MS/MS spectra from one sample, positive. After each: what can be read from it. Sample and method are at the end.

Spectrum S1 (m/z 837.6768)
146.981|103 (C2H5NaO4P+);
614.623|23;
632.633|24;
654.615|999;
778.607|460 (C44H86NNaO6P+ (loss of C3H9N));
837.680|39 (C47H95N2NaO6P+ (precursor))
Call: Probably SM 42:1;O2, C47H95N2O6P, as [M+Na]+. It comes off at 24.1 min.

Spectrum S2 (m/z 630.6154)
252.268|121 (C17H34N+);
264.268|999 (C18H34N+);
282.279|193 (C18H36NO+);
612.607|22
Call: A weak lead: Cer 42:2;O2, C42H81NO3, [M+H-H2O]+. It comes off at 24.2 min.

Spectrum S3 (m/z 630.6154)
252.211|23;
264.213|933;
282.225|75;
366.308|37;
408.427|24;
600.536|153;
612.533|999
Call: The ion is C42H80NO2+. This scan alone may not settle the call. Some main peaks are unassigned, so the spectrum may be mixed. It comes off at 24.2 min.

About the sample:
Source: Homo sapiens
Acquired on: LTQ Velos ETD
Clinical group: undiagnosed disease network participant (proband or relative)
Material: blood plasma
Method: LC-MS/MS lipidomics, positive mode
Data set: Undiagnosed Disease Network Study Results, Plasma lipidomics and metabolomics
